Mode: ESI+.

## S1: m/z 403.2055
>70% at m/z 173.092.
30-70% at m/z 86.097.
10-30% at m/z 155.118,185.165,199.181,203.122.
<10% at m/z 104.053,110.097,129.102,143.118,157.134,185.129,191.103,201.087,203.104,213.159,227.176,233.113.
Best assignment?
Low-mass fragments fit 157.134 C8H17N2O+, 143.118 C7H15N2O+, 86.097 C5H12N+. Commonly read as 86.097 (leucine or isoleucine immonium), though other structures fit. RT = 1.2 min

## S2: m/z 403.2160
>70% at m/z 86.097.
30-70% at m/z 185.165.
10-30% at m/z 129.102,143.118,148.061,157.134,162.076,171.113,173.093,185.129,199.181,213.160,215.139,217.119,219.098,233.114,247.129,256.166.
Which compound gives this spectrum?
Low-mass fragments fit 143.118 C7H15N2O+, 86.097 C5H12N+. Commonly read as 86.097 (leucine or isoleucine immonium), though other structures fit. RT = 1.0 min

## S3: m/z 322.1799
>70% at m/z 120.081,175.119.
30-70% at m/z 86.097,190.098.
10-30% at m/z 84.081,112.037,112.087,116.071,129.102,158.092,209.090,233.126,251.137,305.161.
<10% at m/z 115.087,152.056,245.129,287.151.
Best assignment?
Low-mass fragments fit 158.092 C6H12N3O2+, 120.081 C8H10N+, 116.071 C5H10NO2+, 115.087 C5H11N2O+, 86.097 C5H12N+, 84.081 C5H10N+. Commonly read as 120.081 (phenylalanine immonium), 86.097 (leucine or isoleucine immonium), 84.081 (lysine or pipecolate immonium), though other structures fit. RT = 1.0 min

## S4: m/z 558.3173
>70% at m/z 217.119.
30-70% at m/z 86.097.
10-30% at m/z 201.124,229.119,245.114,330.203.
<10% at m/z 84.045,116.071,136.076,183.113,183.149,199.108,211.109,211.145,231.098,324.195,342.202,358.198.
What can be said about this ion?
C25H44N5O9+; most likely C25H43N5O9 as [M+H]+. No structure assigned. Likely class: Polypeptides. RT = 2.1 min.
Peaks:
  m/z 358.198 C16H28N3O6+
  m/z 330.203 C15H28N3O5+
  m/z 245.114 C10H17N2O5+
  m/z 231.098 C9H15N2O5+
  m/z 229.119 C10H17N2O4+
  m/z 217.119 C9H17N2O4+
  m/z 211.145 C11H19N2O2+
  m/z 211.109 C10H15N2O3+
  m/z 201.124 C9H17N2O3+
  m/z 199.108 C9H15N2O3+
  m/z 183.149 C10H19N2O+
  m/z 183.113 C9H15N2O2+
  m/z 136.076 C8H10NO+
  m/z 116.071 C5H10NO2+
  m/z 86.097 C5H12N+

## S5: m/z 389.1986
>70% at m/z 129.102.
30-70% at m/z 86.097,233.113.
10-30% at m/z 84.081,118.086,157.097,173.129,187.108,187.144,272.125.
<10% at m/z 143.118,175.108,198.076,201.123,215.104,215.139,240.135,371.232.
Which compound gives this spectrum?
Low-mass fragments fit 118.086 C5H12NO2+, 86.097 C5H12N+, 84.081 C5H10N+. Commonly read as 86.097 (leucine or isoleucine immonium), 84.081 (lysine or pipecolate immonium), though other structures fit. RT = 1.7 min

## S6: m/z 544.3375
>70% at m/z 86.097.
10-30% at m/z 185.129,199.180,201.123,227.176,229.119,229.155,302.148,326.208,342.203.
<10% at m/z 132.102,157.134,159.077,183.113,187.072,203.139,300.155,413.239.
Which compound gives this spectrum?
C25H46N5O8+; most likely C25H45N5O8 as [M+H]+. No structure assigned. A better scan would help confirm this. RT = 2.7 min.
Peaks:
  m/z 413.239 C19H33N4O6+
  m/z 342.203 C16H28N3O5+
  m/z 326.208 C16H28N3O4+
  m/z 302.148 C13H22N2O6+•
  m/z 300.155 C13H22N3O5+
  m/z 229.155 C11H21N2O3+
  m/z 229.119 C10H17N2O4+
  m/z 227.176 C12H23N2O2+
  m/z 203.139 C9H19N2O3+
  m/z 201.123 C9H17N2O3+
  m/z 199.180 C11H23N2O+
  m/z 187.072 C7H11N2O4+
  m/z 185.129 C9H17N2O2+
  m/z 183.113 C9H15N2O2+
  m/z 159.077 C6H11N2O3+
  m/z 157.134 C8H17N2O+
  m/z 132.102 C6H14NO2+
  m/z 86.097 C5H12N+

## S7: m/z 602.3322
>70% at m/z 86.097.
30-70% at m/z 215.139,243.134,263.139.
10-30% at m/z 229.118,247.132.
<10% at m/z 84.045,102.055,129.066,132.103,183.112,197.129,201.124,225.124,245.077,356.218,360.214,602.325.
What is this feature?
Low-mass fragments fit 129.066 C5H9N2O2+, 86.097 C5H12N+. Commonly read as 86.097 (leucine or isoleucine immonium), though other structures fit. RT = 2.8 min

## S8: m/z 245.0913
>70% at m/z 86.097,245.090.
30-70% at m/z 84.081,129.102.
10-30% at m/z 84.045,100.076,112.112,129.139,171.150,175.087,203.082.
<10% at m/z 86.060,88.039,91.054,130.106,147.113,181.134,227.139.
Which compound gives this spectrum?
Likely Glycyl-phenylalanine, NCC(=O)NC(Cc1ccccc1)C(=O)O or a close isomer (C11H14N2O3, [M+Na]+). Likely class: Carboxylic acids and derivatives. Another ion of the same compound would help confirm this. RT = 1.2 min.
Peaks:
  m/z 245.090 C11H14N2NaO3+ precursor
  m/z 203.082 C11H11N2O2+ (H3NaO lost)
  m/z 175.087 C10H11N2O+ (CH3NaO2 lost)
  m/z 100.076 C5H10NO+
  m/z 91.054 C7H7+
  m/z 88.039 C3H6NO2+
  m/z 86.097 C5H12N+
  m/z 86.060 C4H8NO+
  m/z 84.081 C5H10N+
  m/z 84.045 C4H6NO+

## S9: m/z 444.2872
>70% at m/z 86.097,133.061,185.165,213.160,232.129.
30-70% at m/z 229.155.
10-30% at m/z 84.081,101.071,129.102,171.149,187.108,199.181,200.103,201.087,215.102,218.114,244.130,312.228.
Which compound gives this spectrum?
Low-mass fragments fit 101.071 C4H9N2O+, 86.097 C5H12N+, 84.081 C5H10N+. Commonly read as 86.097 (leucine or isoleucine immonium), though other structures fit. Candidate ion formulas, none certain: C25H38N3O4+ (100% of fragment height). RT = 1.8 min

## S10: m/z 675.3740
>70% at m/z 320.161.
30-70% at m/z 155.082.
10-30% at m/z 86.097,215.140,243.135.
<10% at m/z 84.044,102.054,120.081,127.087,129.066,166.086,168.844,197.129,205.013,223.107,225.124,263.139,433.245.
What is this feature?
C33H51N6O9+; most likely C33H50N6O9 as [M+H]+. No structure assigned. Likely class: Polypeptides. RT = 3.1 min.
Peaks:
  m/z 320.161 C16H22N3O4+
  m/z 263.139 C14H19N2O3+
  m/z 223.107 C11H15N2O3+
  m/z 215.140 C10H19N2O3+
  m/z 197.129 C10H17N2O2+
  m/z 155.082 C7H11N2O2+
  m/z 127.087 C6H11N2O+
  m/z 120.081 C8H10N+
  m/z 86.097 C5H12N+

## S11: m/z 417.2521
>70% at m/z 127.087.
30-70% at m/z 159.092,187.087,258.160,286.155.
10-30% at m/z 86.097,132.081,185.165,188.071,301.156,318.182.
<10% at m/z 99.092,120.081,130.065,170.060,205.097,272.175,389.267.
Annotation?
[M+H]+ of C22H32N4O4; a weak lead is CC(C)CC(NC(=O)C(N)C(C)C)C(=O)NC(Cc1c[nH]c2ccccc12)C(=O)O or something close to it. Likely class: Polypeptides. RT = 2.9 min.
Peaks:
  m/z 318.182 C17H24N3O3+ (C5H9NO lost)
  m/z 301.156 C17H21N2O3+
  m/z 286.155 C16H20N3O2+
  m/z 272.175 C16H22N3O+
  m/z 258.160 C15H20N3O+
  m/z 205.097 C11H13N2O2+
  m/z 188.071 C11H10NO2+
  m/z 187.087 C11H11N2O+
  m/z 185.165 C10H21N2O+
  m/z 170.060 C11H8NO+
  m/z 159.092 C10H11N2+
  m/z 132.081 C9H10N+
  m/z 130.065 C9H8N+
  m/z 127.087 C6H11N2O+
  m/z 120.081 C8H10N+
  m/z 99.092 C5H11N2+
  m/z 86.097 C5H12N+

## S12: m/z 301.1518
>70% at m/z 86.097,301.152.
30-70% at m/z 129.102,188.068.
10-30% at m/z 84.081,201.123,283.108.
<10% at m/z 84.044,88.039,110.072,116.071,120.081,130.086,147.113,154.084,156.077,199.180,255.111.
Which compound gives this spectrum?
C15H22N2NaO3+; most likely C15H22N2O3 as [M+Na]+. No structure assigned. Likely class: Carboxylic acids and derivatives. RT = 2.4 min.
Peaks:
  m/z 301.152 C15H22N2NaO3+ precursor
  m/z 255.111 C13H16N2NaO2+ (C2H6O lost)
  m/z 201.123 C9H17N2O3+
  m/z 188.068 C9H11NNaO2+
  m/z 154.084 C6H13NNaO2+
  m/z 147.113 C6H15N2O2+
  m/z 130.086 C6H12NO2+
  m/z 129.102 C6H13N2O+
  m/z 120.081 C8H10N+
  m/z 116.071 C5H10NO2+
  m/z 88.039 C3H6NO2+
  m/z 86.097 C5H12N+
  m/z 84.081 C5H10N+
  m/z 84.044 C4H6NO+

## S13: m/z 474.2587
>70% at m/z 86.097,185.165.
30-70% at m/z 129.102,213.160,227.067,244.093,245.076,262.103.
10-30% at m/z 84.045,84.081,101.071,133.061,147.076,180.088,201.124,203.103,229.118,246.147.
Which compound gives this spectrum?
Low-mass fragments fit 147.076 C5H11N2O3+, 101.071 C4H9N2O+, 86.097 C5H12N+, 84.081 C5H10N+, 84.045 C4H6NO+. Commonly read as 86.097 (leucine or isoleucine immonium), 84.081 (lysine or pipecolate immonium), 84.045 (glutamate or glutamine fragment), though other structures fit. RT = 0.6 min

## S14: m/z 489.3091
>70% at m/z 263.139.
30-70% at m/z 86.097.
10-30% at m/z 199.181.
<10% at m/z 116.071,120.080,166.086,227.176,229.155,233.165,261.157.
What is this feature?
Ion formula probably C26H41N4O5+. RT = 3.0 min.
Peaks:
  m/z 263.139 C14H19N2O3+
  m/z 229.155 C11H21N2O3+
  m/z 227.176 C12H23N2O2+
  m/z 199.181 C11H23N2O+
  m/z 120.080 C8H10N+
  m/z 86.097 C5H12N+

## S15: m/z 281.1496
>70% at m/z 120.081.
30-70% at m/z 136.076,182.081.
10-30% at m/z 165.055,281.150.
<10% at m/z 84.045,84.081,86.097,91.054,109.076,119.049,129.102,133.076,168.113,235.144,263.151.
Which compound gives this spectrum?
C14H21N2O4+; most likely C14H20N2O4 as [M+H]+. No structure assigned. Likely class: Carboxylic acids and derivatives. RT = 0.7 min.
Peaks:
  m/z 281.150 C14H21N2O4+ precursor
  m/z 235.144 C13H19N2O2+ (CH2O2 lost)
  m/z 182.081 C9H12NO3+ (C5H9NO lost)
  m/z 165.055 C9H9O3+
  m/z 136.076 C8H10NO+
  m/z 133.076 C8H9N2+
  m/z 129.102 C6H13N2O+
  m/z 120.081 C8H10N+
  m/z 109.076 C6H9N2+
  m/z 86.097 C5H12N+
  m/z 84.081 C5H10N+
Candidates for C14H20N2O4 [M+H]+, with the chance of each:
  Val-Tyr, CC(C)C(N)C(=O)NC(Cc1ccc(O)cc1)C(=O)O: 0.13
  2-(5-aminopentanoylamino)-3-(4-hydroxyphenyl)propanoic acid, NCCCCC(=O)NC(Cc1ccc(O)cc1)C(=O)O: 0.09
  Tyrosyl-Valine, CC(C)C(NC(=O)C(N)Cc1ccc(O)cc1)C(=O)O: 0.06
  not listed: 0.72

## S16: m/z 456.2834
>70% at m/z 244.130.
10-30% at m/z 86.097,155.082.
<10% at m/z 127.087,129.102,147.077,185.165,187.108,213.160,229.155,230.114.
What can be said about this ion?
Ion formula probably C21H38N5O6+. RT = 1.8 min.
Peaks:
  m/z 244.130 C10H18N3O4+
  m/z 185.165 C10H21N2O+
  m/z 155.082 C7H11N2O2+
  m/z 127.087 C6H11N2O+
  m/z 86.097 C5H12N+

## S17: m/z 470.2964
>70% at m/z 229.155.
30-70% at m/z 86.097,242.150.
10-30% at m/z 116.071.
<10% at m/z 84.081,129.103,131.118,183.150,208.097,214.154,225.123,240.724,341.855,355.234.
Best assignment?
C22H40N5O6+; most likely C22H39N5O6 as [M+H]+. No structure assigned. RT = 2.6 min.
Peaks:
  m/z 355.234 C17H31N4O4+
  m/z 242.150 C11H20N3O3+
  m/z 229.155 C11H21N2O3+
  m/z 225.123 C11H17N2O3+
  m/z 131.118 C6H15N2O+
  m/z 129.103 C6H13N2O+
  m/z 116.071 C5H10NO2+
  m/z 86.097 C5H12N+
  m/z 84.081 C5H10N+

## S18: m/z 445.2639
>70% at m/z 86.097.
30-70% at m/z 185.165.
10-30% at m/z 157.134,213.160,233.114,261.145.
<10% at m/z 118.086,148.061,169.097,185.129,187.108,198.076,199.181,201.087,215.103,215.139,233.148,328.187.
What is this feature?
C20H37N4O7+; most likely C20H36N4O7 as [M+H]+. No structure assigned. A better scan would help confirm this. RT = 2.1 min.
Peaks:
  m/z 328.187 C15H26N3O5+
  m/z 261.145 C11H21N2O5+
  m/z 233.114 C9H17N2O5+
  m/z 215.139 C10H19N2O3+
  m/z 215.103 C9H15N2O4+
  m/z 213.160 C11H21N2O2+
  m/z 187.108 C8H15N2O3+
  m/z 185.165 C10H21N2O+
  m/z 185.129 C9H17N2O2+
  m/z 157.134 C8H17N2O+
  m/z 148.061 C5H10NO4+
  m/z 118.086 C5H12NO2+
  m/z 86.097 C5H12N+

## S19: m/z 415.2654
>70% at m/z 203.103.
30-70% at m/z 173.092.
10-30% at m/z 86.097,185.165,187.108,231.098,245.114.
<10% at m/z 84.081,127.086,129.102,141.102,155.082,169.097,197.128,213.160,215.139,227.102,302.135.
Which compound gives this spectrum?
Low-mass fragments fit 173.092 C7H13N2O3+, 86.097 C5H12N+. Commonly read as 86.097 (leucine or isoleucine immonium), though other structures fit. RT = 1.5 min

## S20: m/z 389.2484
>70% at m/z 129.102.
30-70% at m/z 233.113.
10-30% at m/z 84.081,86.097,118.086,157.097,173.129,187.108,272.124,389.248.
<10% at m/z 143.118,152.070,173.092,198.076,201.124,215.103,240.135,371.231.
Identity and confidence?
Low-mass fragments fit 157.097 C7H13N2O2+, 118.086 C5H12NO2+, 86.097 C5H12N+, 84.081 C5H10N+. Commonly read as 86.097 (leucine or isoleucine immonium), 84.081 (lysine or pipecolate immonium), though other structures fit. RT = 1.7 min

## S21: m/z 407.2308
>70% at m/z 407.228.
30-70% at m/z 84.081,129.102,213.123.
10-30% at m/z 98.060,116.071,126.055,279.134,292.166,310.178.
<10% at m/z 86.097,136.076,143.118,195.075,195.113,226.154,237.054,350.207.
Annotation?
Low-mass fragments fit 143.118 C7H15N2O+, 126.055 C6H8NO2+, 116.071 C5H10NO2+, 86.097 C5H12N+, 84.081 C5H10N+. Commonly read as 86.097 (leucine or isoleucine immonium), 84.081 (lysine or pipecolate immonium), though other structures fit. RT = 1.5 min

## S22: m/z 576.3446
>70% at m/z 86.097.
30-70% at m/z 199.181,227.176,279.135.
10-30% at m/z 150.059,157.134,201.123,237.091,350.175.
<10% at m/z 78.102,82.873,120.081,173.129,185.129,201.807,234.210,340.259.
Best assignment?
C26H50N5O7S+; most likely C26H49N5O7S as [M+H]+. No structure assigned. RT = 2.8 min.
Peaks:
  m/z 350.175 C14H28N3O5S+
  m/z 340.259 C18H34N3O3+
  m/z 279.135 C14H19N2O4+
  m/z 227.176 C12H23N2O2+
  m/z 201.123 C9H17N2O3+
  m/z 199.181 C11H23N2O+
  m/z 185.129 C9H17N2O2+
  m/z 173.129 C8H17N2O2+
  m/z 157.134 C8H17N2O+
  m/z 150.059 C5H12NO2S+
  m/z 86.097 C5H12N+

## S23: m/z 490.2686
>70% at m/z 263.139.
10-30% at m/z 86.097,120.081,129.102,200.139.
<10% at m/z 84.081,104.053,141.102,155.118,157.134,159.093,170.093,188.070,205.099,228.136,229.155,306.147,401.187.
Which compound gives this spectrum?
C24H36N5O6+; most likely C24H35N5O6 as [M+H]+. No structure assigned. RT = 2.7 min.
Peaks:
  m/z 263.139 C14H19N2O3+
  m/z 229.155 C11H21N2O3+
  m/z 200.139 C9H18N3O2+
  m/z 188.070 C11H10NO2+
  m/z 170.093 C7H12N3O2+
  m/z 159.093 C10H11N2+
  m/z 157.134 C8H17N2O+
  m/z 155.118 C8H15N2O+
  m/z 141.102 C7H13N2O+
  m/z 129.102 C6H13N2O+
  m/z 120.081 C8H10N+
  m/z 86.097 C5H12N+
  m/z 84.081 C5H10N+
Candidates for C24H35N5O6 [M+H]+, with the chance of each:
  CCC(C)C(NC(=O)C(N)CC(N)=O)C(=O)N1CCCC1C(=O)NC(Cc1ccccc1)C(=O)O (in silico): 0.09
  CC(C)CC(NC(=O)C(N)CC(N)=O)C(=O)N1CCCC1C(=O)NC(Cc1ccccc1)C(=O)O (in silico): 0.04
  not listed: 0.87

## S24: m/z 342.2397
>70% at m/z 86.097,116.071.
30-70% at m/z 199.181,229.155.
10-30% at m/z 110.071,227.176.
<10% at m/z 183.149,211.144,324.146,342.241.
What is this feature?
[M+H]+ of C17H31N3O4; a weak lead is Ile-Ile-Pro, CCC(C)C(N)C(=O)NC(C(=O)N1CCCC1C(=O)O)C(C)CC or something close to it. Likely class: Carboxylic acids and derivatives. RT = 2.3 min.
Peaks:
  m/z 342.241 C17H32N3O4+ precursor
  m/z 229.155 C11H21N2O3+
  m/z 227.176 C12H23N2O2+
  m/z 211.144 C11H19N2O2+
  m/z 199.181 C11H23N2O+
  m/z 183.149 C10H19N2O+
  m/z 116.071 C5H10NO2+
  m/z 110.071 C5H8N3+
  m/z 86.097 C5H12N+
Candidates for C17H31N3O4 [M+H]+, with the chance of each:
  Ile-Ile-Pro, CCC(C)C(N)C(=O)NC(C(=O)N1CCCC1C(=O)O)C(C)CC: 0.25
  Ile-Leu-Pro, CCC(C)C(N)C(=O)NC(CC(C)C)C(=O)N1CCCC1C(=O)O: 0.08
  Leu-Ile-Pro, CCC(C)C(NC(=O)C(N)CC(C)C)C(=O)N1CCCC1C(=O)O: 0.05
  Leu-Leu-Pro, CC(C)CC(N)C(=O)NC(CC(C)C)C(=O)N1CCCC1C(=O)O: 0.05
  not listed: 0.57

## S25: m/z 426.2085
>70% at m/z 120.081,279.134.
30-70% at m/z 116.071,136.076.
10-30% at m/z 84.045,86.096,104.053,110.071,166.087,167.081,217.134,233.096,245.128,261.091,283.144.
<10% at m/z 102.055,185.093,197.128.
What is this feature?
Low-mass fragments fit 120.081 C8H10N+, 116.071 C5H10NO2+, 110.071 C5H8N3+, 102.055 C4H8NO2+, 86.096 C5H12N+, 84.045 C4H6NO+. Commonly read as 120.081 (phenylalanine immonium), 86.096 (leucine or isoleucine immonium), though other structures fit. RT = 2.4 min

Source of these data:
Species: Bacillus subtilis
Instrument: Q Exactive
Study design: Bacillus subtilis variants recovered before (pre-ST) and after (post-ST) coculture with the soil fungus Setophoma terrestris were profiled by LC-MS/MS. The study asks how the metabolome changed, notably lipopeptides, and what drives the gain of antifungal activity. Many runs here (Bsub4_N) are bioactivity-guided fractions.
Data set: Bacillus-Fungus interaction IV
